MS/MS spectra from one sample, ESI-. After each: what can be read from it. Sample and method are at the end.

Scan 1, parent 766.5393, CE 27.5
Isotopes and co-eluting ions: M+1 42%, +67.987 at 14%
91.974/100;91.980/13;143.168/9;202.801/10;217.096/10;234.105/10;255.234/13 "C16H31O2-";259.942/10;
279.233/46 "C18H31O2-";303.233/61 "C20H31O2-";305.248/12 "C20H33O2-";310.943/9;759.743/12
ID: Ion formula C43H77NO8P-; adduct and structure open. Confidence 0.98. RT 8.6 min.

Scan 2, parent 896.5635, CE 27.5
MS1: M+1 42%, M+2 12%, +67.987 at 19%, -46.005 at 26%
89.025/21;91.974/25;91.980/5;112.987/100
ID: Tentative composition C48H83NO12P-. This ion alone may not settle the call. RT 9.6 min.

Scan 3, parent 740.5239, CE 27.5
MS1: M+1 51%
70.040/11;83.002/10;91.978/29;92.095/9;111.046/9 "C6H7O2-";160.808/10;230.737/12;255.234/45 "C16H31O2-";
277.218/100 "C18H29O2-";305.249/14 "C20H33O2-";493.167/11
ID: C41H75NO8P-; most likely C41H76NO8P as [M-H]-. No structure assigned. Confidence 0.94. RT 8.4 min.
Ranked candidates for C41H76NO8P [M-H]-: CCCCCC=CCC=CCC=CCCCCC(=O)OCC(COP(=O)(O)OCCN(C)C)OC(=O)CCCCCCCCCCCCCCC, p=22%; CCCCCC=CCC=CCC=CCCCCC(=O)OC(COC(=O)CCCCCCCCCCCCCCC)COP(=O)(O)OCCN(C)C, p=17%; something else, p=61%

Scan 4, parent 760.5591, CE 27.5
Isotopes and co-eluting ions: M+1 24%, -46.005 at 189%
79.006/11;91.976/100;135.980/12;171.185/17;214.859/12;279.233/32 "C18H31O2-";721.035/14
ID: Tentative composition C41H78NO11-. This ion alone may not settle the call. Confidence 0.71. RT 8.6 min.

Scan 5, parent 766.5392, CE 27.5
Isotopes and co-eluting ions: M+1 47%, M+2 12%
91.977/3;168.044/6 "C4H11NO4P-";205.197/2;224.070/5 "C7H15NO5P-";255.233/54 "C16H31O2-";259.243/7 "C19H31-";303.233/100 "C20H31O2-";480.309/6 "C23H47NO7P-"
ID: [M-H]- of C43H78NO8P; a weak lead is CCC=CCC=CCC=CCC=CCCCCCCC(=O)OCC(COP(=O)(O)OCCN(C)C)OC(=O)CCCCCCCCCCCCCCC or something close to it. Confidence 0.53. RT 9.0 min.
Ranked candidates for C43H78NO8P [M-H]-: CCCCCC=CCC=CCC=CCC=CCCCC(=O)OC(COC(=O)CCCCCCCCCCCCCCC)COP(=O)(O)OCCN(C)C, p=17%; CCC=CCC=CCC=CCC=CCCCCCCC(=O)OCC(COP(=O)(O)OCCN(C)C)OC(=O)CCCCCCCCCCCCCCC, p=6%; something else, p=77%

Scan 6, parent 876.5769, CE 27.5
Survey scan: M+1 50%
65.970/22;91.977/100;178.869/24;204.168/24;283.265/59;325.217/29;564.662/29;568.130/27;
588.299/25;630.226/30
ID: Tentative composition C47H84NNaO10P-. This ion alone may not settle the call. Some main peaks are unassigned, so the spectrum may be mixed. RT 9.4 min.

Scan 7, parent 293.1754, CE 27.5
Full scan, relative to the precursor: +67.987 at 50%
68.000/8;84.028/9;91.978/30;153.916/9;193.161/65 "C13H21O-";220.149/22;221.155/80 "C14H21O2- (loss of C3H4O2)";236.105/100;
249.187/29 "C16H25O2- (loss of CO2)";293.177/40 "C17H25O4- precursor"
ID: [M-H]- of C17H26O4; probably CC(C)(C)C1=CC(O)(CCC(=O)O)C=C(C(C)(C)C)C1=O or a near isomer. Confidence 0.79. RT 9.2 min.
Ranked candidates for C17H26O4 [M-H]-: CC(C)(C)C1=CC(O)(CCC(=O)O)C=C(C(C)(C)C)C1=O, p=43%; something else, p=57%

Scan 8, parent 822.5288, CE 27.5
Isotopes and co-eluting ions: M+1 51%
91.977/41;231.212/9 "C17H27-";255.234/72 "C16H31O2-";259.936/9;281.249/23 "C18H33O2-";285.259/33 "C21H33-";303.233/35 "C20H31O2-";329.248/100 "C22H33O2-";
365.405/10;383.453/10;612.465/11;664.545/9;781.082/10;822.526/12 "C45H77NO10P- precursor"
ID: C45H77NO10P-; most likely C45H78NO10P as [M-H]-. No structure assigned. Confidence 0.87. RT 9.2 min.

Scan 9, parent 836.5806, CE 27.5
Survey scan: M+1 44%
66.000/6;91.974/26;128.052/6 "C9H6N-";215.267/7;229.197/9 "C17H25-";241.012/8 "C6H10O8P-";283.243/51 "C21H31-";327.233/100;
377.245/11;466.329/31 "C23H49NO6P-";776.563/11 "C45H79NO7P- (loss of C2H4O2)";826.141/8
ID: Probably PC O-38:6, C46H82NO7P, as [M+HCOO]-. Confidence 0.74. RT 9.6 min.

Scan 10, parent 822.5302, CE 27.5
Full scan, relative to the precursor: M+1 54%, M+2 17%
58.031/3;59.014/3;91.973/27;91.980/6;259.243/8 "C19H31-";281.249/50 "C18H33O2-";303.233/100 "C20H31O2-";316.744/4;
329.252/4;461.814/4;556.371/4
ID: Probably PS 39:5, C45H78NO10P, as [M-H]-. Confidence 0.85. RT 8.8 min.

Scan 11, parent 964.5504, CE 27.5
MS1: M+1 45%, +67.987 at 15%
91.974/80;91.980/13;112.987/100 "C4HO4-";119.068/7 "C6H9F2-";360.121/8;395.094/10;417.250/9;463.913/7;
719.988/8;774.234/9;918.521/9 "C47H76F3NO11P- (loss of C2H6O)"
ID: Tentative composition C49H82F3NO12P-. This ion alone may not settle the call. Confidence 0.76. RT 9.3 min.

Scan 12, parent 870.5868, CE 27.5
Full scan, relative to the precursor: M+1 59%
89.025/100 "C3H5O3-";91.975/29;103.001/5;112.988/12 "C4HO4-";255.235/10 "C16H31O2-";268.973/6 "C6H6O10P-";303.233/20 "C20H31O2-";392.826/7;
637.467/7;822.481/7
ID: Tentative composition C47H85NO11P-. This ion alone may not settle the call. Confidence 0.86. RT 8.8 min.

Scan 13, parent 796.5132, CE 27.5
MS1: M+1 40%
91.973/23;91.980/6;105.986/3;125.956/3;128.864/3;255.233/50 "C16H31O2-";256.863/3;259.244/9 "C19H31-";
303.233/100 "C20H31O2-";341.942/4;436.260/4;573.755/3;636.491/3;796.509/5 "C43H75NO10P- precursor"
ID: C43H75NO10P-; most likely C43H76NO10P as [M-H]-. No structure assigned. Confidence 0.73. RT 8.5 min.

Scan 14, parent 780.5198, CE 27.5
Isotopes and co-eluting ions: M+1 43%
59.901/3;91.977/13;175.048/3;194.864/3;200.803/3;259.244/12 "C19H31-";269.248/5 "C17H33O2-";303.233/100 "C20H31O2-";
494.288/6 "C23H45NO8P-";517.216/3;677.803/3
ID: Tentative composition C43H75NO9P-. Confidence 0.66. RT 9.5 min.
Ranked candidates for C43H76NO9P [M-H]-: CCCCCC=CCC=CCC=CCC=CCCCC(=O)OC(COC(C)=O)COP(=O)(O)OCCNC(=O)CCCCCCCCCCCCCCC, p=21%; CCCCCC=CCC=CCC=CCC=CCCCC(=O)OCC(COP(=O)(O)OCCNC(=O)CCCCCCCCCCCCCCC)OC(C)=O, p=8%; something else, p=71%

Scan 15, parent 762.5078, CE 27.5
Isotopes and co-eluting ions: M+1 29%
56.938/25;65.982/20;81.010/21;91.976/100;101.016/24;255.233/54 "C16H31O2-";327.235/42 "C22H31O2-";344.729/26
ID: Probably PE 38:6, C43H74NO8P, as [M-H]-. Confidence 0.72. RT 9.2 min.

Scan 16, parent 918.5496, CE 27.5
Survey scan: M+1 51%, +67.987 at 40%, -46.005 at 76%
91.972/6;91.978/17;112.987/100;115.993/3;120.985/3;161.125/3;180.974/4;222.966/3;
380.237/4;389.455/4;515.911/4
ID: Tentative composition C48H82NNaO12P-. This ion alone may not settle the call. Confidence 0.81. RT 8.7 min.

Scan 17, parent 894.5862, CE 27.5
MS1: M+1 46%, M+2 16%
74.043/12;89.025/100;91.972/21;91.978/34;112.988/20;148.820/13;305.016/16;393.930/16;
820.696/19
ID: Tentative composition C49H85NO11P-. This ion alone may not settle the call. RT 8.6 min.

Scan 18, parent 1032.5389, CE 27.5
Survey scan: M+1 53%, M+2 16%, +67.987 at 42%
91.976/52;102.991/10;112.987/100 "C4HO4-";809.133/11
ID: [M-H]- of C50H83NO21; probably Tomatine, CC1CCC2(NC1)OC1CC3C4CCC5CC(OC6OC(CO)C(OC7OC(CO)C(O)C(OC8OCC(O)C(O)C8O)C7OC7OC(CO)C(O)C(O)C7O)C(O)C6O)CCC5(C)C4CCC3(C)C1C2C or a near isomer. Confidence 0.80. RT 9.5 min.
Ranked candidates for C50H83NO21 [M-H]-: Tomatine, CC1CCC2(NC1)OC1CC3C4CCC5CC(OC6OC(CO)C(OC7OC(CO)C(O)C(OC8OCC(O)C(O)C8O)C7OC7OC(CO)C(O)C(O)C7O)C(O)C6O)CCC5(C)C4CCC3(C)C1C2C, p=38%; something else, p=62%

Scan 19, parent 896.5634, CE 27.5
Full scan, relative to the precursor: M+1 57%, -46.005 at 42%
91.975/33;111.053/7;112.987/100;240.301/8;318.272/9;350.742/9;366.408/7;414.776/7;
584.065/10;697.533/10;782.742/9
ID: Tentative composition C48H83NO12P-. This ion alone may not settle the call. RT 9.2 min.

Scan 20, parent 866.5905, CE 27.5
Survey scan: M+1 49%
78.096/8;91.974/33;194.244/10;259.243/13 "C19H31-";281.249/53 "C18H33O2-";303.233/100 "C20H31O2-";400.911/9;499.703/10;
523.101/9;619.785/9
ID: Ion formula C48H85NO10P-; adduct and structure open. This scan alone may not settle the call. Confidence 0.97. RT 9.0 min.

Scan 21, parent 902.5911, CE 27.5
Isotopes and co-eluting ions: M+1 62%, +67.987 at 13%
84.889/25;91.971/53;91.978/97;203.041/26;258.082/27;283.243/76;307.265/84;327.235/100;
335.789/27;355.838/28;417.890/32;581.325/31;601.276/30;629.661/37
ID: Tentatively the lipid PC 42:8 (C50H84NO8P, [M+HCOO]-). RT 8.8 min.

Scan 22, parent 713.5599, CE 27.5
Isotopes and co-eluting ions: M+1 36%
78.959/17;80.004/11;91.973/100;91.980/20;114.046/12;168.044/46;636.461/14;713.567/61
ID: Tentative composition C40H78N2O6P-. RT 8.9 min.

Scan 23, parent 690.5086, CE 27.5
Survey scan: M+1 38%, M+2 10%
62.024/3;76.958/4;91.976/37;93.043/5;168.043/8 "C4H11NO4P-";176.190/5;199.172/8 "C12H23O2-";227.202/100 "C14H27O2-";
255.233/99 "C16H31O2-";255.258/7;328.317/4;441.945/5;464.329/5
ID: C37H73NO8P-; most likely C37H74NO8P as [M-H]-. No structure assigned. Confidence 0.85. RT 8.6 min.
Ranked candidates for C37H74NO8P [M-H]-: CCCCCCCCCCCCCCCC(=O)OCC(COP(=O)(O)OCCN(C)C)OC(=O)CCCCCCCCCCCCC, p=30%; CCCCCCCCCCCCCCCC(=O)OC(COC(=O)CCCCCCCCCCCCC)COP(=O)(O)OCCN(C)C, p=24%; CCCCCCCCCCCCCC(=O)OCC(COP(=O)(OCC)OCCN(C)C)OC(=O)CCCCCCCCCCCCC, p=4%; something else, p=42%

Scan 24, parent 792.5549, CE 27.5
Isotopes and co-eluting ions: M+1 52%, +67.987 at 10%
59.014/2;91.973/2;168.044/6 "C4H11NO4P-";205.197/2;224.070/4 "C7H15NO5P-";255.233/8 "C16H31O2-";259.243/10 "C19H31-";279.233/16 "C18H31O2-";
281.249/58 "C18H33O2-";303.233/100 "C20H31O2-";329.249/4 "C22H33O2-";506.325/6 "C25H49NO7P-"
ID: C45H79NO8P-; most likely C45H80NO8P as [M-H]-. No structure assigned. Class: Glycerophospholipids. Confidence 0.98. RT 9.0 min.
Ranked candidates for C45H80NO8P [M-H]-: PE-NMe2(18:1(9Z)/20:4(5Z,8Z,11Z,14Z)), CCCCCC=CCC=CCC=CCC=CCCCC(=O)OC(COC(=O)CCCCCCCC=CCCCCCCCC)COP(=O)(O)OCCN(C)C, p=24%; PE-NMe2(20:4(5Z,8Z,11Z,14Z)/18:1(9Z)), CCCCCC=CCC=CCC=CCC=CCCCC(=O)OCC(COP(=O)(O)OCCN(C)C)OC(=O)CCCCCCCC=CCCCCCCCC, p=14%; something else, p=62%

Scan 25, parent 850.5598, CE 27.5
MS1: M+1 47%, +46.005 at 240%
91.977/42;184.912/31;254.755/35;255.235/97 "C16H31O2-";283.245/41 "C21H31-";286.856/35;327.234/100;480.316/35;
488.574/36
ID: C47H81NO10P-; most likely C46H80NO8P as [M+HCOO]-. No structure assigned. Class: Glycerophospholipids. Confidence 0.79. RT 9.2 min.

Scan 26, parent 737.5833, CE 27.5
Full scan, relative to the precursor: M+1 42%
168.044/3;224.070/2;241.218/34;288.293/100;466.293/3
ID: Ranked ion formulas (unconfirmed): C39H82N2O8P- (score 0.22, explains 100%). RT 9.6 min.

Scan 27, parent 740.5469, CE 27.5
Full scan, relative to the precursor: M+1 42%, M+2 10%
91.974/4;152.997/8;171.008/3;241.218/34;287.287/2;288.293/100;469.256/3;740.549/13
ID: Ranked ion formulas (unconfirmed): C38H79NO10P- (score 0.65, explains 96%). Assuming C38H79NO10P-: fragment formulas: 288.293 C17H38NO2-, 241.218 C15H29O2-, 152.997 C3H6O5P-. RT 9.0 min.

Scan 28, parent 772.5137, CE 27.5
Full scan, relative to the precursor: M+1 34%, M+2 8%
91.976/34;129.173/4;224.219/4;255.233/37 "C16H31O2-";279.233/100 "C18H31O2-";284.094/5;626.454/4;753.251/6;
772.511/5 "C41H75NO10P- precursor"
ID: Probably PS 35:2, C41H76NO10P, as [M-H]-. Confidence 0.71. RT 9.0 min.

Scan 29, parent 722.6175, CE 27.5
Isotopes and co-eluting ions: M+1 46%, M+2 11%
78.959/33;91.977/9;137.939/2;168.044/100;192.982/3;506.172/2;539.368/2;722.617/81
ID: Ranked ion formulas (unconfirmed): C39H85N3O6P- (score 0.24, explains 81%). RT 8.7 min.

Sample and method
Mass spectrometer: Thermo Q Exactive Orbitrap
Run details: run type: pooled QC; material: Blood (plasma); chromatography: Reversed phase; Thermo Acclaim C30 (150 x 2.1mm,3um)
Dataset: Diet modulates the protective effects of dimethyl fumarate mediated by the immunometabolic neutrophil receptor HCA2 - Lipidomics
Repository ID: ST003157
